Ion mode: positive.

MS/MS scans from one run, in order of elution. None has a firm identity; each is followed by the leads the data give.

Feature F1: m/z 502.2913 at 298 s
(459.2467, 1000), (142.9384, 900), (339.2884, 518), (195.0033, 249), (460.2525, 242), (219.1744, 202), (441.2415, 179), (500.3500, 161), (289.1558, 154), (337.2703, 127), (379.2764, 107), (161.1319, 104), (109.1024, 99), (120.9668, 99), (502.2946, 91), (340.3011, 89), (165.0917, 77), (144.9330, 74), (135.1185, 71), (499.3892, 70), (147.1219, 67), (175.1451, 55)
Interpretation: Likely the lipid LPE 18:1 (C23H46NO7P, [M+Na]+). Estimated probability 0.88.
Fragment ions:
- m/z 502.2946 C23H46NNaO7P+ (precursor)
- m/z 459.2467 C21H41NaO7P+ (C2H5N lost)
- m/z 337.2703 C19H38NaO3+ (C4H8NO4P lost)
- m/z 219.1744 C15H23O+
- m/z 195.0033 C3H9NaO6P+
- m/z 165.0917 C10H13O2+
- m/z 161.1319 C12H17+
- m/z 109.1024 C8H13+

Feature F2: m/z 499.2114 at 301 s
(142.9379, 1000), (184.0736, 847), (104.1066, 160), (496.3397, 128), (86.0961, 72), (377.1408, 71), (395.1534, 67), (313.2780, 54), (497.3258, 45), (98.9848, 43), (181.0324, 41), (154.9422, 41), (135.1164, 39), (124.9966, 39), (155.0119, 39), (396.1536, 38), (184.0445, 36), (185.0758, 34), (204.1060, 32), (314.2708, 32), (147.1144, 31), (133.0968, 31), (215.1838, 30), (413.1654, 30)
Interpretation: Small ions: 104.1066 C5H14NO+, 86.0961 C5H12N+. Commonly read as 104.1066 (choline), though other structures fit. No formula scored well. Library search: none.

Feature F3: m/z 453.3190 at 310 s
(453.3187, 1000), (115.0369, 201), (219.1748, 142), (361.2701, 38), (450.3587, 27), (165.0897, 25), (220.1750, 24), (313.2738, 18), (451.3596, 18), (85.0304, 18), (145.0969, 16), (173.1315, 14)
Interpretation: Small ions: 145.0969 C6H13N2O2+. Tentative formulas, best first: C24H46NaO6+ (score 0.10, explains 67%). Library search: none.

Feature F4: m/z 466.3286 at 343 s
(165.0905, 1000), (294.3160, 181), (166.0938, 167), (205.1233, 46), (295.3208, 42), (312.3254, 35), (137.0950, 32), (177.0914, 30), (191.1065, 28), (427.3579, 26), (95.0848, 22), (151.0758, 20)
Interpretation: Tentatively the lipid LPE O-18:1 (C23H48NO6P, [M+H]+). This ion alone may not settle the call. Estimated probability 0.57.
Fragment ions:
- m/z 294.3160 C20H40N+ (C3H9O6P lost)
- m/z 205.1233 C13H17O2+
- m/z 165.0905 C10H13O2+

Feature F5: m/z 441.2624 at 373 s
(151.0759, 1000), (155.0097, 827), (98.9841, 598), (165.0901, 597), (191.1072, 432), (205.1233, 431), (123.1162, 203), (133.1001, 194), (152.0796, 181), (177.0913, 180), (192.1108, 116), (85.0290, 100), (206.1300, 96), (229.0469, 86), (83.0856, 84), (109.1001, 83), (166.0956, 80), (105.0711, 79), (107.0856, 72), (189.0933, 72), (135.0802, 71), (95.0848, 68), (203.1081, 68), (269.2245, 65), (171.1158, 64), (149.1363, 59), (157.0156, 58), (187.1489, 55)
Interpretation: Tentatively the lipid LPG O-14:1 (C20H41O8P, [M+H]+). Estimated probability 0.59.
Fragment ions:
- m/z 229.0469 C6H14O7P+
- m/z 205.1233 C13H17O2+
- m/z 203.1081 C13H15O2+
- m/z 191.1072 C12H15O2+
- m/z 187.1489 C14H19+
- m/z 177.0913 C11H13O2+
- m/z 155.0097 C3H8O5P+
- m/z 151.0759 C9H11O2+
- m/z 135.0802 C9H11O+
- m/z 123.1162 C9H15+
- m/z 107.0856 C8H11+
- m/z 105.0711 C8H9+
- m/z 98.9841 H4O4P+
- m/z 95.0848 C7H11+
- m/z 85.0290 C4H5O2+
- m/z 83.0856 C6H11+

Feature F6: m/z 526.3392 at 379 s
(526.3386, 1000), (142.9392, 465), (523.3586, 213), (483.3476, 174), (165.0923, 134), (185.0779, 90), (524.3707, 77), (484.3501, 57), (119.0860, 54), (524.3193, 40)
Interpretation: Small ions: 165.0923 C10H13O2+, 119.0860 C9H11+. No formula scored well. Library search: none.

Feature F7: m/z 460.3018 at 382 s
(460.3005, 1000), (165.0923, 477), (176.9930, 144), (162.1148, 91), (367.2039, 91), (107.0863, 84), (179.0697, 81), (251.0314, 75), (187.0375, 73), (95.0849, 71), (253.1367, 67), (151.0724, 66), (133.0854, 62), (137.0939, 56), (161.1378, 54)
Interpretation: Small ions: 165.0923 C10H13O2+, 107.0863 C8H11+, 95.0849 C7H11+. No formula scored well. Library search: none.

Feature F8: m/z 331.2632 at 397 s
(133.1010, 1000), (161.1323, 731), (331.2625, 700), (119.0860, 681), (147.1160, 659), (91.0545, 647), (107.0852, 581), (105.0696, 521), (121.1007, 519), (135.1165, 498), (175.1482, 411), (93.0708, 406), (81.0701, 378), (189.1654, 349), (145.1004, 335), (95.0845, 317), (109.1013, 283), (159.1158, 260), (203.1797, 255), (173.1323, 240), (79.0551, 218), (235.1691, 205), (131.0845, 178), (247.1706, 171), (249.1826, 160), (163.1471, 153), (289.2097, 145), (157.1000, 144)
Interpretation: Tentatively the lipid FA 22:4;O (C22H36O3, [M+H-H2O]+). Estimated probability 0.82.
Fragment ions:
- m/z 331.2625 C22H35O2+ (precursor)
- m/z 247.1706 C16H23O2+ (C6H12 lost)
- m/z 235.1691 C15H23O2+ (C7H12 lost)
- m/z 203.1797 C15H23+ (C7H12O2 lost)
- m/z 175.1482 C13H19+ (C9H16O2 lost)
- m/z 173.1323 C13H17+ (C9H18O2 lost)
- m/z 161.1323 C12H17+ (C10H18O2 lost)
- m/z 145.1004 C11H13+ (C11H22O2 lost)
- m/z 135.1165 C10H15+ (C12H20O2 lost)
- m/z 133.1010 C10H13+ (C12H22O2 lost)
- m/z 121.1007 C9H13+
- m/z 119.0860 C9H11+
- m/z 109.1013 C8H13+
- m/z 107.0852 C8H11+
- m/z 105.0696 C8H9+
- m/z 93.0708 C7H9+
- m/z 91.0545 C7H7+
- m/z 81.0701 C6H9+
- m/z 79.0551 C6H7+

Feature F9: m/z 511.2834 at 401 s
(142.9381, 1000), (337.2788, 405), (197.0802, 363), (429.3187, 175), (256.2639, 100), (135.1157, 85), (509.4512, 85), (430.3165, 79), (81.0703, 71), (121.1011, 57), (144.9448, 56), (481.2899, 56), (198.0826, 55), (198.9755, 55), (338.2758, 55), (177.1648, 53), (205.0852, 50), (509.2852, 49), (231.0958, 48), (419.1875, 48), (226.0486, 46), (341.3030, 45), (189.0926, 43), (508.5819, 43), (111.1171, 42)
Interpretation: Small ions: 121.1011 C9H13+, 81.0703 C6H9+. No formula scored well. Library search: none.

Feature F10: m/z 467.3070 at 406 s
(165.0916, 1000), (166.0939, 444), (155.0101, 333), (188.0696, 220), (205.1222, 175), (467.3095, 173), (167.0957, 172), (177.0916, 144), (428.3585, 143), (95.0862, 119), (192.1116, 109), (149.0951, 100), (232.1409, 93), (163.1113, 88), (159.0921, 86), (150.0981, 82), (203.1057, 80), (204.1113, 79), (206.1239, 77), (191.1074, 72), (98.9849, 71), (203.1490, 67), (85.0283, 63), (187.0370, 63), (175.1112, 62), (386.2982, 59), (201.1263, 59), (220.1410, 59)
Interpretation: Small ions: 159.0921 C10H11N2+, 95.0862 C7H11+, 85.0283 C4H5O2+. No formula scored well. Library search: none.

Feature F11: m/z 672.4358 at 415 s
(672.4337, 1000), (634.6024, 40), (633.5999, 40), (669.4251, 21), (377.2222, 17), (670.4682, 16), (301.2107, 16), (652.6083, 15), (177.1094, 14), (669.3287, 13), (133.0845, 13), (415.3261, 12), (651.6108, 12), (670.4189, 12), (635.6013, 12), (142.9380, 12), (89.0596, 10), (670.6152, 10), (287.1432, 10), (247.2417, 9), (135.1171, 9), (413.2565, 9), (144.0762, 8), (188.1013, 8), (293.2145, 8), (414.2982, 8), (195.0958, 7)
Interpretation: Small ions: 144.0762 C5H10N3O2+, 135.1171 C10H15+, 89.0596 C4H9O2+. Commonly read as 89.0596 (polyethylene glycol unit), though other structures fit. No formula scored well. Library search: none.

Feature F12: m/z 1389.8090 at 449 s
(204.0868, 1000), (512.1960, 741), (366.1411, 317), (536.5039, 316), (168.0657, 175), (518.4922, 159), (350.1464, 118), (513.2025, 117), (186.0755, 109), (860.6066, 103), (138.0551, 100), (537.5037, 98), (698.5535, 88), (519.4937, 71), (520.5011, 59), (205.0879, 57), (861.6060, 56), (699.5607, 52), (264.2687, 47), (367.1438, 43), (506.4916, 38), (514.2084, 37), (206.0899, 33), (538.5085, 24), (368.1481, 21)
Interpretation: [M+H]+ of C66H120N2O28; a weak lead is Fuc-GA1 t18:0/16:1, CCCCCCC=CCCCCCCCC(=O)NC(COC1OC(CO)C(OC2OC(CO)C(OC3OC(CO)C(O)C(OC4OC(CO)C(O)C(O)C4OC4OC(C)C(O)C(O)C4O)C3NC(C)=O)C(O)C2O)C(O)C1O)C(O)C(O)CCCCCCCCCCCCCC or something close to it. Estimated probability 0.52.
Fragment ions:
- m/z 518.4922 C34H64NO2+
- m/z 366.1411 C14H24NO10+
- m/z 350.1464 C14H24NO9+
- m/z 264.2687 C18H34N+
- m/z 204.0868 C8H14NO5+
- m/z 186.0755 C8H12NO4+
- m/z 168.0657 C8H10NO3+
- m/z 138.0551 C7H8NO2+
Structure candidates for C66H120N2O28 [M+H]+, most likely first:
- Fuc-GA1 t18:0/16:1, CCCCCCC=CCCCCCCCC(=O)NC(COC1OC(CO)C(OC2OC(CO)C(OC3OC(CO)C(O)C(OC4OC(CO)C(O)C(O)C4OC4OC(C)C(O)C(O)C4O)C3NC(C)=O)C(O)C2O)C(O)C1O)C(O)C(O)CCCCCCCCCCCCCC: 15%
- none of these: 85%

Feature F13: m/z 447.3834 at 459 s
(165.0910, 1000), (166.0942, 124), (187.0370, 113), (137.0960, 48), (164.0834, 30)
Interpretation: Tentative composition C29H51O3+. This ion alone may not settle the call. Estimated probability 0.70.
Fragment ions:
- m/z 165.0910 C10H13O2+
- m/z 137.0960 C9H13O+

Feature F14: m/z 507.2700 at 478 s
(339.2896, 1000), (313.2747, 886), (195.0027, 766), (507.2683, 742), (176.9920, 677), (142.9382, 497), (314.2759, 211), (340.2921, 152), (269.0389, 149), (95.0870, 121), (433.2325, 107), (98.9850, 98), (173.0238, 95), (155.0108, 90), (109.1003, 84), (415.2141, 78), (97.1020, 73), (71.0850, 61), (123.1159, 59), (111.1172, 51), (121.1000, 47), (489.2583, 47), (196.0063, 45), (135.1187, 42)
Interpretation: Tentative composition C22H45NaO9P+. Estimated probability 0.66.
Fragment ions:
- m/z 507.2683 C22H45NaO9P+ (precursor)
- m/z 489.2583 C22H43NaO8P+ (H2O lost)
- m/z 433.2325 C19H39NaO7P+ (C3H6O2 lost)
- m/z 313.2747 C19H37O3+ (C3H8NaO6P lost)
- m/z 195.0027 C3H9NaO6P+
- m/z 176.9920 C3H7NaO5P+
- m/z 111.1172 C8H15+
- m/z 97.1020 C7H13+
- m/z 71.0850 C5H11+

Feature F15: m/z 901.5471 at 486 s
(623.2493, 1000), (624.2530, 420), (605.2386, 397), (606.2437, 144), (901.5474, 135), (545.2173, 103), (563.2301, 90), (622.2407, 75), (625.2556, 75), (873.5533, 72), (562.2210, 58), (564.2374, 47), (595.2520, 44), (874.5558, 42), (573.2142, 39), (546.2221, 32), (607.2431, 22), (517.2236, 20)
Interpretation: [M+H]+ of C55H72N4O7; a weak lead is C=CC1=C(C)C2=NC1=CC1=NC(=C(CC)C1=CO)C=c1[nH]c3c(c1C)C(=O)C(O)(C(=O)OC)C=3C1=NC(=C2)C(C)C1CCC(=O)OCC=C(C)CCCC(C)CCCC(C)CCCC(C)C or something close to it. Estimated probability 0.59.
Fragment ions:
- m/z 901.5474 C55H73N4O7+ (precursor)
- m/z 873.5533 C54H73N4O6+ (CO lost)
- m/z 623.2493 C35H35N4O7+
- m/z 605.2386 C35H33N4O6+
- m/z 564.2374 C35H34NO6+
- m/z 563.2301 C33H31N4O5+
- m/z 562.2210 C35H32NO6+
- m/z 545.2173 C33H29N4O4+
Structure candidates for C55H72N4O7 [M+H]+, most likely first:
- C=CC1=C(C)C2=NC1=CC1=NC(=C(CC)C1=CO)C=c1[nH]c3c(c1C)C(=O)C(O)(C(=O)OC)C=3C1=NC(=C2)C(C)C1CCC(=O)OCC=C(C)CCCC(C)CCCC(C)CCCC(C)C: 59%
- none of these: 41%

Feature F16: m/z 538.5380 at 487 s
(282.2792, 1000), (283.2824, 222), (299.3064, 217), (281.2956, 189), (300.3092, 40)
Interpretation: Tentative composition C34H69N2O2+. What was isolated is the M+1 isotope of that ion. Estimated probability 0.61.

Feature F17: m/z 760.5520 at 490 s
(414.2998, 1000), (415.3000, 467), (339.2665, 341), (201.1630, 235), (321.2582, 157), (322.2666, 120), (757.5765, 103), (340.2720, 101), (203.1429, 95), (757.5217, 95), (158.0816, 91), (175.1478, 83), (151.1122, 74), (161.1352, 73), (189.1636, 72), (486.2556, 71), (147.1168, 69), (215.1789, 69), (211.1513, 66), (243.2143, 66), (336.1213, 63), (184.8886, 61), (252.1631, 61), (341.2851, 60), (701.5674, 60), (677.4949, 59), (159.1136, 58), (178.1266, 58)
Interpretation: C48H74NO6+; most likely C48H73NO6 as [M+H]+. No structure assigned. Estimated probability 0.75.
Fragment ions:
- m/z 677.4949 C47H65O3+ (CH9NO3 lost)
- m/z 415.3000 C30H39O+
- m/z 414.2998 C26H40NO3+
- m/z 341.2851 C24H37O+
- m/z 322.2666 C24H34+•
- m/z 321.2582 C24H33+
- m/z 215.1789 C16H23+
- m/z 203.1429 C14H19O+
- m/z 201.1630 C15H21+
- m/z 189.1636 C14H21+
- m/z 175.1478 C13H19+
- m/z 158.0816 C7H12NO3+
- m/z 151.1122 C10H15O+
- m/z 147.1168 C11H15+
Structure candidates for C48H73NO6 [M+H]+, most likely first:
- CCC=CCC=CCC=CCC=CCC=CCC=CCCC(=O)OC1CCC2(C)C(CCC3C2CC(O)C2(C)C(C(C)CCC(=O)NCC(=O)O)CCC32)C1: 21%
- none of these: 79%

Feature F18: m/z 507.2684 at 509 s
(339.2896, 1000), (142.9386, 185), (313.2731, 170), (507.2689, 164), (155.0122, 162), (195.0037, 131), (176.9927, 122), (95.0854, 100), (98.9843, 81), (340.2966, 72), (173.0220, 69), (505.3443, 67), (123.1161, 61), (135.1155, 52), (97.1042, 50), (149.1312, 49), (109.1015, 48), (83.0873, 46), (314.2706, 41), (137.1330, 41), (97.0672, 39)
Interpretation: Small ions: 95.0854 C7H11+. Tentative formulas, best first: C22H45NaO9P+ (score 0.21, explains 76%); C24H40N2NaO8+ (score 0.10, explains 73%). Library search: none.

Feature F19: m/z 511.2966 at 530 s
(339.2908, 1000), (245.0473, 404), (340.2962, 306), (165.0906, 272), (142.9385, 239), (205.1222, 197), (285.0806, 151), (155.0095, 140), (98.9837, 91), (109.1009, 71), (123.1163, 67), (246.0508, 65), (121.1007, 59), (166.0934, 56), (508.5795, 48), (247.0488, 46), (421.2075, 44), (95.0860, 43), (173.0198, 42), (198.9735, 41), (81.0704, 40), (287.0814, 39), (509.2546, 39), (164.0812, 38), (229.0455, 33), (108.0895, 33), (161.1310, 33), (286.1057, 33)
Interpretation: Small ions: 123.1163 C9H15+, 121.1007 C9H13+, 109.1009 C8H13+. No formula scored well. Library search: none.

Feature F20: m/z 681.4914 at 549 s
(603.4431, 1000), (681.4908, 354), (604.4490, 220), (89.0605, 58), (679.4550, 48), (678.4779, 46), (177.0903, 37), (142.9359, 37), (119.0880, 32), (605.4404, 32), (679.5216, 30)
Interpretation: Mass differences fit C6H6 to 603.4431. Small ions: 89.0605 C4H9O2+. Tentative formulas, best first: C46H65O4+ (score 0.10, explains 68%). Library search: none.

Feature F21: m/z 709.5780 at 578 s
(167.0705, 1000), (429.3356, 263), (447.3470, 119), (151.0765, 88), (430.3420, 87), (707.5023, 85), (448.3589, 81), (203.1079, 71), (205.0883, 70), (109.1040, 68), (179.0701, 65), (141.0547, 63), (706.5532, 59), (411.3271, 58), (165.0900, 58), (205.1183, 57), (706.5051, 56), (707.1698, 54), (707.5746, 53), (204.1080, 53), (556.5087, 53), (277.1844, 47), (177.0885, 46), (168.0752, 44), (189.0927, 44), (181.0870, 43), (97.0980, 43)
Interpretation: Tentative composition C46H77O5+. Estimated probability 0.84.
Fragment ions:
- m/z 447.3470 C28H47O4+
- m/z 429.3356 C28H45O3+
- m/z 411.3271 C28H43O2+
- m/z 203.1079 C13H15O2+
- m/z 181.0870 C10H13O3+
- m/z 179.0701 C10H11O3+
- m/z 167.0705 C9H11O3+
- m/z 151.0765 C9H11O2+
- m/z 141.0547 C7H9O3+
